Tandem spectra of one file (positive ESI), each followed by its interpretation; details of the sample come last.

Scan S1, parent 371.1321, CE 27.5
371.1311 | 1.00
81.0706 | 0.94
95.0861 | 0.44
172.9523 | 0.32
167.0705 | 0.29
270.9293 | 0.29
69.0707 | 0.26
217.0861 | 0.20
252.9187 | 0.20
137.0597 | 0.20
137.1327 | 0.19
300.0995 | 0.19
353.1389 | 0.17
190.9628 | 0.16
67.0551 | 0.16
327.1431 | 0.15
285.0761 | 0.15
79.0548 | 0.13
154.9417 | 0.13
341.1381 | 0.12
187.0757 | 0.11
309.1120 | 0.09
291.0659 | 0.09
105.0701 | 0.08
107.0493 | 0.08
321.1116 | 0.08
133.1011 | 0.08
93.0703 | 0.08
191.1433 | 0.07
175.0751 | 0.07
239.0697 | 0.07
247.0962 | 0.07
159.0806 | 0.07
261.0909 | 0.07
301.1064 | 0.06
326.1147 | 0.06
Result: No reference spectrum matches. No confident formula. Neutral losses: CO2 to 327.1431. By mass alone: 137.1327 C10H17+, 133.1011 C10H13+, 107.0493 C7H7O+, 105.0701 C8H9+, 95.0861 C7H11+, 93.0703 C7H9+, 81.0706 C6H9+, 79.0548 C6H7+.

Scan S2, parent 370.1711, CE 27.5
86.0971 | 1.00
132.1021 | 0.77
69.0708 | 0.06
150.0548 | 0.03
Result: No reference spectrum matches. Candidate ion formulas, none certain: C14H28NO10+ (score 0.76, explains 64%). By mass alone: 132.1021 C6H14NO2+, 86.0971 C5H12N+.

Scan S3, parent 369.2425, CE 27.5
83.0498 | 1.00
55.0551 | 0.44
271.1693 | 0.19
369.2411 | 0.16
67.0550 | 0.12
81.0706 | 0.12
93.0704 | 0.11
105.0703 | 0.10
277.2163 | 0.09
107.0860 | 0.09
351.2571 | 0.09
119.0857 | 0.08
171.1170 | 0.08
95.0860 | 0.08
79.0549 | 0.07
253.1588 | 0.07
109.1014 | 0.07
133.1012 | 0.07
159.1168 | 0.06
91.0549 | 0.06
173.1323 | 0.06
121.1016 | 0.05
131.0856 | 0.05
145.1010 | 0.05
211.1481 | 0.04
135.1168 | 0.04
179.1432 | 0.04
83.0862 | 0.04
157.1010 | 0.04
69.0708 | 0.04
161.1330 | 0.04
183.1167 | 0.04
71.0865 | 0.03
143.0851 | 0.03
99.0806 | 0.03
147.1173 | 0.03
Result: Ion formula probably C24H33O3+.
Annotated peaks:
369.2411 = C24H33O3+ precursor
277.2163 = C18H29O2+
271.1693 = C18H23O2+
253.1588 = C18H21O+
211.1481 = C16H19+
179.1432 = C12H19O+
173.1323 = C13H17+
171.1170 = C13H15+
159.1168 = C12H15+
157.1010 = C12H13+
145.1010 = C11H13+
135.1168 = C10H15+
133.1012 = C10H13+
131.0856 = C10H11+
121.1016 = C9H13+
119.0857 = C9H11+
109.1014 = C8H13+
107.0860 = C8H11+
105.0703 = C8H9+
95.0860 = C7H11+
93.0704 = C7H9+
91.0549 = C7H7+
83.0862 = C6H11+
83.0498 = C5H7O+
81.0706 = C6H9+
79.0549 = C6H7+
67.0550 = C5H7+
55.0551 = C4H7+

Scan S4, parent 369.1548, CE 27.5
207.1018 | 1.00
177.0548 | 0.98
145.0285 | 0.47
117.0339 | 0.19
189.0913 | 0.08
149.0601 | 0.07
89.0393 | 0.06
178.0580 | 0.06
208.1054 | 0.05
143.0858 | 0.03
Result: Ion formula probably C16H26NaO8+.
Annotated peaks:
207.1018 = C12H15O3+
189.0913 = C12H13O2+
177.0548 = C10H9O3+
149.0601 = C9H9O2+
145.0285 = C9H5O2+
117.0339 = C8H5O+
89.0393 = C7H5+

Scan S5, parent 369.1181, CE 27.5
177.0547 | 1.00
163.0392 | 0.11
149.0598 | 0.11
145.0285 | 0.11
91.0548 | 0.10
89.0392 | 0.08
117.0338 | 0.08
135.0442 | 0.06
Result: Tentatively 3-O-Feruloylquinic acid, COc1cc(C=CC(=O)OC2CC(O)(C(=O)O)CC(O)C2O)ccc1O (C17H20O9, [M+H]+). Class: Organooxygen compounds.
Annotated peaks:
177.0547 = C10H9O3+
163.0392 = C9H7O3+
149.0598 = C9H9O2+
145.0285 = C9H5O2+
135.0442 = C8H7O2+
117.0338 = C8H5O+
91.0548 = C7H7+
89.0392 = C7H5+
Candidates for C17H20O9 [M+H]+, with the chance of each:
3-O-Feruloylquinic acid, COc1cc(C=CC(=O)OC2CC(O)(C(=O)O)CC(O)C2O)ccc1O: 0.67
COc1ccc(C=CC(=O)OC2CC(O)(C(=O)O)CC(O)C2O)cc1O: 0.08
4-Feruloylquinic acid, COc1cc(C=CC(=O)OC2C(O)CC(O)(C(=O)O)CC2O)ccc1O: 0.04
none of these: 0.21

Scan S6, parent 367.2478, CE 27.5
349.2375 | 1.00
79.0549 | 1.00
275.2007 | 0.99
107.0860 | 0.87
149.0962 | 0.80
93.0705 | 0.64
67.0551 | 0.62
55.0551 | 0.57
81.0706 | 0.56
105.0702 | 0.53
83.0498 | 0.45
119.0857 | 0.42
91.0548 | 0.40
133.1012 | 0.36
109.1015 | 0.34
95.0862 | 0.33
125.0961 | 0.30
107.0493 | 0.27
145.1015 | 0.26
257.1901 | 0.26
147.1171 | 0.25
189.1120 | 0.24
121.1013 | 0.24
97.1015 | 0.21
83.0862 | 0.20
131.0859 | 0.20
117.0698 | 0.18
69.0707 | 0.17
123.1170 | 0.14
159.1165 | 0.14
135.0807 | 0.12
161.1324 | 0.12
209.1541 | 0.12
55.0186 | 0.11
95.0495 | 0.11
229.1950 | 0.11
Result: Tentatively the lipid MG 18:4;O (C21H34O5, [M+H]+).
Annotated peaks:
349.2375 = C21H33O4+
275.2007 = C18H27O2+
257.1901 = C18H25O+
229.1950 = C17H25+
209.1541 = C13H21O2+
189.1120 = C9H17O4+
161.1324 = C12H17+
159.1165 = C12H15+
149.0962 = C10H13O+
147.1171 = C11H15+
145.1015 = C11H13+
135.0807 = C9H11O+
133.1012 = C10H13+
131.0859 = C10H11+
125.0961 = C8H13O+
123.1170 = C9H15+
121.1013 = C9H13+
119.0857 = C9H11+
117.0698 = C9H9+
109.1015 = C8H13+
107.0860 = C8H11+
107.0493 = C7H7O+
105.0702 = C8H9+
97.1015 = C7H13+
95.0862 = C7H11+
95.0495 = C6H7O+
93.0705 = C7H9+
91.0548 = C7H7+
83.0862 = C6H11+
83.0498 = C5H7O+
81.0706 = C6H9+
79.0549 = C6H7+
69.0707 = C5H9+
67.0551 = C5H7+
55.0551 = C4H7+
55.0186 = C3H3O+

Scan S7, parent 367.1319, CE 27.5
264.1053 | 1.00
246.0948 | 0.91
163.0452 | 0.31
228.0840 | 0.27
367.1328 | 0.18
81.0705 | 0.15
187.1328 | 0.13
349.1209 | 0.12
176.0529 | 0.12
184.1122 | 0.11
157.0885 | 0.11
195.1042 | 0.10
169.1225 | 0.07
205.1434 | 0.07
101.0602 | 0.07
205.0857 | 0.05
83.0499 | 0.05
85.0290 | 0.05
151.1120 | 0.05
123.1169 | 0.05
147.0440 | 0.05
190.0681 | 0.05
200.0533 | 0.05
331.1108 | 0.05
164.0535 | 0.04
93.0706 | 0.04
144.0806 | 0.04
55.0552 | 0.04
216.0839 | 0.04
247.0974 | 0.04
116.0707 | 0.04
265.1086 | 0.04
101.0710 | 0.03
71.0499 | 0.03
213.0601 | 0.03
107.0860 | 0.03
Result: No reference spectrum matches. Candidate ion formulas, none certain: C17H23N2O5S+ (score 0.78, explains 93%). Top candidate: [M+H]+ of C17H22N2O5S. Assuming C17H23N2O5S+: fragments: 331.1108 C17H19N2O3S+, 264.1053 C14H18NO2S+, 246.0948 C14H16NOS+, 228.0840 C14H14NS+, 205.0857 C12H13O3+, 200.0533 C12H10NS+, 190.0681 C11H12NS+, 187.1328 C10H19O3+, 184.1122 C13H14N+, 176.0529 C10H10NS+, 169.1225 C10H17O2+, 164.0535 C9H10NS+, 151.1120 C10H15O+, 147.0440 C9H7O2+, 144.0806 C10H10N+, 123.1169 C9H15+, 101.0602 C5H9O2+, 93.0706 C7H9+, 85.0290 C4H5O2+, 83.0499 C5H7O+, 81.0705 C6H9+. Neutral losses: H2O to 349.1209.

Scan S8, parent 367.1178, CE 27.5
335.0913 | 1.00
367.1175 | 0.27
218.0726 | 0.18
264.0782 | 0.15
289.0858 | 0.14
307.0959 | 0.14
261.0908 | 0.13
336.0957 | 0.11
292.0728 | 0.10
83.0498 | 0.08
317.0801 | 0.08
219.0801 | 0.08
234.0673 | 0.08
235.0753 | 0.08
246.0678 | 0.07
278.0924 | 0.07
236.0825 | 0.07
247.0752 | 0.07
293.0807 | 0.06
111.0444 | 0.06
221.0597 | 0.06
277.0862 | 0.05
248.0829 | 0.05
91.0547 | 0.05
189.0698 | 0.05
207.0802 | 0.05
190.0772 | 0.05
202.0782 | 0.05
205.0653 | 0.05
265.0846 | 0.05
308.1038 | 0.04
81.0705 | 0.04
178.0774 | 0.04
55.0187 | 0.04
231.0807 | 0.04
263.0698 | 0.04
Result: Ion C21H19O6+, likely [M+H]+ of C21H18O6; structure open.
Annotated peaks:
367.1175 = C21H19O6+ precursor
335.0913 = C20H15O5+
293.0807 = C18H13O4+
292.0728 = C18H12O4+•
289.0858 = C19H13O3+
277.0862 = C18H13O3+
264.0782 = C17H12O3+•
261.0908 = C18H13O2+
247.0752 = C17H11O2+
235.0753 = C16H11O2+
221.0597 = C15H9O2+
219.0801 = C16H11O+
218.0726 = C16H10O+•
207.0802 = C15H11O+
205.0653 = C15H9O+
189.0698 = C15H9+
111.0444 = C6H7O2+
91.0547 = C7H7+
83.0498 = C5H7O+

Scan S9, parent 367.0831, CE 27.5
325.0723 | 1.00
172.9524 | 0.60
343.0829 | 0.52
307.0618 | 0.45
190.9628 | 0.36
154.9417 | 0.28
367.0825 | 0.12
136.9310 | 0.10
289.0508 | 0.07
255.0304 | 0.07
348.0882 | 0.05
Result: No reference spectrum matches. No confident formula. Neutral losses: C2H2O to 325.0723, C2H4O2 to 307.0618.

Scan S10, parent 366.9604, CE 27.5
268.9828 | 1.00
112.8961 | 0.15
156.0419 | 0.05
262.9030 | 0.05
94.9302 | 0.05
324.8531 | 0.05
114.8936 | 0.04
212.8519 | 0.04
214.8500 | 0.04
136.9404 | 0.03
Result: Reads as inorganic or metal-containing ion.

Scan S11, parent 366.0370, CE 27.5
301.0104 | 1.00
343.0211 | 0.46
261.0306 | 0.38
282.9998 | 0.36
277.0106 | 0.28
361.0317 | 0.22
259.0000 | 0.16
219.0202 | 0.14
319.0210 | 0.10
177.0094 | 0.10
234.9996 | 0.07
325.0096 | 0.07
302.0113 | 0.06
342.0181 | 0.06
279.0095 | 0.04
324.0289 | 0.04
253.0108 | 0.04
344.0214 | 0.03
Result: Reads as metal adduct ion.

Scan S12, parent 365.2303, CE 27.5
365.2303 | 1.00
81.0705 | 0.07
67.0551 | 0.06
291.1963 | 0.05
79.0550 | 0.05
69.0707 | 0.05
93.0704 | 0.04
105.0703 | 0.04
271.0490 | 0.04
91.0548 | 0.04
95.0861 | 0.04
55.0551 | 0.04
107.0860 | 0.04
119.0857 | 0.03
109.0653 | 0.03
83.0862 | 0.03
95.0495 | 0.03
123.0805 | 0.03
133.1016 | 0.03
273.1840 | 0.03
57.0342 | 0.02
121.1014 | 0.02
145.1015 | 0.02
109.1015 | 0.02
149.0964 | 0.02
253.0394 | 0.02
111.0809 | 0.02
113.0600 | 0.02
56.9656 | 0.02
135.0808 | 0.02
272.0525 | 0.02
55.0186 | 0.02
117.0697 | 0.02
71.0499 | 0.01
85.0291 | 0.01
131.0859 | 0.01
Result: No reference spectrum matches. No confident formula. By mass alone: 149.0964 C10H13O+, 145.1015 C11H13+, 135.0808 C9H11O+, 133.1016 C10H13+, 131.0859 C10H11+, 123.0805 C8H11O+, 121.1014 C9H13+, 119.0857 C9H11+, 117.0697 C9H9+, 113.0600 C6H9O2+, 111.0809 C7H11O+, 109.1015 C8H13+, 109.0653 C7H9O+, 107.0860 C8H11+, 105.0703 C8H9+, 95.0861 C7H11+, 95.0495 C6H7O+, 93.0704 C7H9+, 91.0548 C7H7+, 85.0291 C4H5O2+, 83.0862 C6H11+, 81.0705 C6H9+, 79.0550 C6H7+, 57.0342 C3H5O+.

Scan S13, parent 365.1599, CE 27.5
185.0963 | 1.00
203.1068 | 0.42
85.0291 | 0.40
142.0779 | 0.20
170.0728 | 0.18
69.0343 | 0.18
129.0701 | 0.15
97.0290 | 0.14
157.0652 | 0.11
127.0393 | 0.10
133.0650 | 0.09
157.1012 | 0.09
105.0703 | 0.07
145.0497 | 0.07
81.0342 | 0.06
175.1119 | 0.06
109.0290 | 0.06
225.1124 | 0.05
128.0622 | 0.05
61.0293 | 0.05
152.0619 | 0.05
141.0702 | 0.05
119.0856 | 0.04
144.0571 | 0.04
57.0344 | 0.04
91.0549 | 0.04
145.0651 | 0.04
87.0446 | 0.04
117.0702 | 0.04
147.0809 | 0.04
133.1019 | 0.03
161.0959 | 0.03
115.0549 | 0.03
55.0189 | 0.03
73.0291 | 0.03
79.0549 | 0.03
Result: Ion C19H25O7+, likely [M+H]+ of C19H24O7; structure open.
Annotated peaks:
225.1124 = C12H17O4+
203.1068 = C13H15O2+
185.0963 = C13H13O+
175.1119 = C12H15O+
170.0728 = C12H10O+•
157.1012 = C12H13+
157.0652 = C11H9O+
145.0497 = C6H9O4+
142.0779 = C11H10+•
141.0702 = C11H9+
133.0650 = C9H9O+
129.0701 = C10H9+
127.0393 = C6H7O3+
119.0856 = C9H11+
109.0290 = C6H5O2+
105.0703 = C8H9+
97.0290 = C5H5O2+
85.0291 = C4H5O2+
81.0342 = C5H5O+
69.0343 = C4H5O+
61.0293 = C2H5O2+
57.0344 = C3H5O+

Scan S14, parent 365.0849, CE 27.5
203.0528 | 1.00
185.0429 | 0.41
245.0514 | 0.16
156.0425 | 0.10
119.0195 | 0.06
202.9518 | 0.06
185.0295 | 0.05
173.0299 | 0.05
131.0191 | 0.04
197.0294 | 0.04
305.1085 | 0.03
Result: [M+Na]+ of C15H18O9; a weak lead is Caffeic acid hexoside, O=C(C=Cc1ccc(O)c(O)c1)OC1OC(CO)C(O)C(O)C1O or something close to it.
Annotated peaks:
203.0528 = C6H12NaO6+
185.0429 = C6H10NaO5+
185.0295 = C4H9O8+
173.0299 = C3H9O8+
156.0425 = C7H8O4+•
Candidates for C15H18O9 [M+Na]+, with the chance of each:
Caffeic acid hexoside, O=C(C=Cc1ccc(O)c(O)c1)OC1OC(CO)C(O)C(O)C1O: 0.17
O=CC(OC(=O)C=Cc1ccc(O)c(O)c1)C(O)C(O)C(O)CO: 0.04
none of these: 0.79

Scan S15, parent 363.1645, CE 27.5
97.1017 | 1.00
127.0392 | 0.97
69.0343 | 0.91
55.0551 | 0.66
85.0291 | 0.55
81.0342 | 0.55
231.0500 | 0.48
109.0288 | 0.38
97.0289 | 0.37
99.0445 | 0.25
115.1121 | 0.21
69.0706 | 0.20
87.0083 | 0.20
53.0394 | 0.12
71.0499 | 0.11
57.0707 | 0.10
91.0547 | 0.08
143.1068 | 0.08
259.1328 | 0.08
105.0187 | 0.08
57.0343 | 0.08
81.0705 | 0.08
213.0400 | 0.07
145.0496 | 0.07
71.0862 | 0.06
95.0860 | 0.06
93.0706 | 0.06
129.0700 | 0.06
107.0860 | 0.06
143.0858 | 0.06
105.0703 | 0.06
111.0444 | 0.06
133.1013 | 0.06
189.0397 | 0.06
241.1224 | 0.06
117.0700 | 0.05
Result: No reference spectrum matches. No confident formula. By mass alone: 143.1068 C8H15O2+, 143.0858 C11H11+, 133.1013 C10H13+, 129.0700 C10H9+, 127.0392 C6H7O3+, 117.0700 C9H9+, 115.1121 C7H15O+, 111.0444 C6H7O2+, 109.0288 C6H5O2+, 107.0860 C8H11+, 105.0703 C8H9+, 105.0187 C3H5O4+, 99.0445 C5H7O2+, 97.1017 C7H13+, 97.0289 C5H5O2+, 95.0860 C7H11+, 93.0706 C7H9+, 91.0547 C7H7+, 87.0083 C3H3O3+, 85.0291 C4H5O2+, 81.0705 C6H9+, 81.0342 C5H5O+, 71.0862 C5H11+, 71.0499 C4H7O+, 69.0706 C5H9+.

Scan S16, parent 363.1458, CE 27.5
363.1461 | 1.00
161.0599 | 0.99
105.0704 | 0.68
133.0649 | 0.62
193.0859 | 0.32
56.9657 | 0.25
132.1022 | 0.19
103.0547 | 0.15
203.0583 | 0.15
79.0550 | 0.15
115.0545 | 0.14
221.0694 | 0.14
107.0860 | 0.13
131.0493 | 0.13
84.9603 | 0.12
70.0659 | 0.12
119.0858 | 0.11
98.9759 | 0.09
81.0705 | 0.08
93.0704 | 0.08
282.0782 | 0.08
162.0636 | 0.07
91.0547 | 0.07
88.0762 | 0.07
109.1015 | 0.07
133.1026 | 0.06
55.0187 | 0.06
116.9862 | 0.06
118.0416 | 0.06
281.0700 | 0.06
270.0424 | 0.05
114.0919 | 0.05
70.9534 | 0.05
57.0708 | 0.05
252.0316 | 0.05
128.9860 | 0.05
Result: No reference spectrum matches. No confident formula. By mass alone: 132.1022 C6H14NO2+, 119.0858 C9H11+, 115.0545 C9H7+, 114.0919 C6H12NO+, 109.1015 C8H13+, 107.0860 C8H11+, 105.0704 C8H9+, 103.0547 C8H7+, 93.0704 C7H9+, 91.0547 C7H7+, 88.0762 C4H10NO+, 81.0705 C6H9+, 79.0550 C6H7+.

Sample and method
Species named by the depositors: Solidago canadensis
Acquired on: Q Exactive
Title: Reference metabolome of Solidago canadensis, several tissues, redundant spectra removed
